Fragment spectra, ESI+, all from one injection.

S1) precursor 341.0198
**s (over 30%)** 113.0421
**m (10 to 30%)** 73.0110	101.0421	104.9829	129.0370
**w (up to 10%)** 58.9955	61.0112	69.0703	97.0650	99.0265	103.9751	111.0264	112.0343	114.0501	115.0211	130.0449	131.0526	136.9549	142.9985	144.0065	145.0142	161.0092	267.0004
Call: Fragments with one fitting formula: 97.0650 C6H9O+, 69.0703 C5H9+. RT = 11.2 min

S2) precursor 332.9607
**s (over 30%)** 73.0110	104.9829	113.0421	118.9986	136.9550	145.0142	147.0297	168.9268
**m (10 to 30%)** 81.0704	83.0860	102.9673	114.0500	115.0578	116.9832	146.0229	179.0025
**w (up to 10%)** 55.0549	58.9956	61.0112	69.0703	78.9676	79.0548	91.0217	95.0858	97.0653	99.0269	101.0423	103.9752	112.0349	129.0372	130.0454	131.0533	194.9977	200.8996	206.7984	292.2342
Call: Fragments with one fitting formula: 97.0653 C6H9O+, 95.0858 C7H11+, 83.0860 C6H11+, 81.0704 C6H9+, 69.0703 C5H9+. RT = 11.2 min

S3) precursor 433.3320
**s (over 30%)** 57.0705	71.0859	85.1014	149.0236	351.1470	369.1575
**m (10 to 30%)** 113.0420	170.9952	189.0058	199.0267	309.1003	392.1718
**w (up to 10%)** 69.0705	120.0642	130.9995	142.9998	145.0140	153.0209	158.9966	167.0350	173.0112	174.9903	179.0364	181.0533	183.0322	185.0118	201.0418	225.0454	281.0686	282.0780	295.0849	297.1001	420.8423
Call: Ion formula C27H45O4+; adduct and structure open. Confidence 0.98. RT = 11.2 min.
Assigned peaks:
57.0705 C4H9+
71.0859 C5H11+
85.1014 C6H13+
149.0236 C8H5O3+

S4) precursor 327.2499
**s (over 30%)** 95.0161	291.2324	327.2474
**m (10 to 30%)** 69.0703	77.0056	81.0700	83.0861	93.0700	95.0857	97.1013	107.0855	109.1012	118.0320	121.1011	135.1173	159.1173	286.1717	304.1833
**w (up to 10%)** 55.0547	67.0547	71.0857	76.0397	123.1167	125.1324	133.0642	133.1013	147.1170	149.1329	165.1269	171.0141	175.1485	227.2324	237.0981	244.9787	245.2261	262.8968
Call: Fragments with one fitting formula: 123.1167 C9H15+, 121.1011 C9H13+, 109.1012 C8H13+, 107.0855 C8H11+, 97.1013 C7H13+, 95.0857 C7H11+, 93.0700 C7H9+, 83.0861 C6H11+, 81.0700 C6H9+, 76.0397 C2H6NO2+, 71.0857 C5H11+, 69.0703 C5H9+, 67.0547 C5H7+. RT = 11.3 min

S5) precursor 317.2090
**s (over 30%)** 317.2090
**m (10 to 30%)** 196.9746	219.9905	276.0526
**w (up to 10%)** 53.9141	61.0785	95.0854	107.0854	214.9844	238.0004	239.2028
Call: Ion formula C18H30NaO3+; adduct and structure open. This ion alone may not settle the call. RT = 11.3 min

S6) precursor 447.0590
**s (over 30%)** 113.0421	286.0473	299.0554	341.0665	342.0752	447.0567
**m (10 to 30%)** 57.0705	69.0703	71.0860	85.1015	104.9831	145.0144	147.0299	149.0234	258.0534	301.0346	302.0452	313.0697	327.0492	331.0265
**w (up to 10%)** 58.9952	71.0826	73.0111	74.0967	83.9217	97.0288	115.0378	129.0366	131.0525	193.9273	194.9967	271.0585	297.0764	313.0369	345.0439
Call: Candidate ion formulas, none certain: C16H16N4NaO8S+ 0.09. Fragments with one fitting formula: 97.0288 C5H5O2+, 85.1015 C6H13+, 74.0967 C4H12N+, 71.0860 C5H11+, 69.0703 C5H9+, 57.0705 C4H9+. RT = 11.3 min

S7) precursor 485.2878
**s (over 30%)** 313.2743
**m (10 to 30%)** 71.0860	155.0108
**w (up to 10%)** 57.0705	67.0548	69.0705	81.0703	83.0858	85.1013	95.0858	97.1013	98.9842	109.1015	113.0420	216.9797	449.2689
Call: A weak lead: LPG 16:0, C22H45O9P, [M+H]+. Confidence 0.68. RT = 11.3 min.
Assigned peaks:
57.0705 C4H9+
71.0860 C5H11+
81.0703 C6H9+
83.0858 C6H11+
85.1013 C6H13+
95.0858 C7H11+
98.9842 H4O4P+
109.1015 C8H13+
155.0108 C3H8O5P+
313.2743 C19H37O3+

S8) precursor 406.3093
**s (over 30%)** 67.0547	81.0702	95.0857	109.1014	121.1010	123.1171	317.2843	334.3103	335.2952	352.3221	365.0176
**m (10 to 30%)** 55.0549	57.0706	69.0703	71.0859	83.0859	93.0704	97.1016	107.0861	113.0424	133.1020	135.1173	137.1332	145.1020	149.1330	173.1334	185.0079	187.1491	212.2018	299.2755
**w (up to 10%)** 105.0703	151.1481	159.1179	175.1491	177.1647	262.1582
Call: Candidate ion formulas, none certain: C21H45NO4P+ 0.16. Fragments with one fitting formula: 151.1481 C11H19+, 149.1330 C11H17+, 137.1332 C10H17+, 135.1173 C10H15+, 123.1171 C9H15+, 121.1010 C9H13+, 109.1014 C8H13+, 107.0861 C8H11+, 105.0703 C8H9+, 97.1016 C7H13+, 95.0857 C7H11+, 93.0704 C7H9+, 83.0859 C6H11+, 81.0702 C6H9+, 71.0859 C5H11+, 69.0703 C5H9+, 67.0547 C5H7+. RT = 11.3 min

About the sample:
Instrument: Q Exactive
Extract: methanol-water 4:1
Material: Onions
Method: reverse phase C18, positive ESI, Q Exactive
Dataset: Burger ingredients common human diet
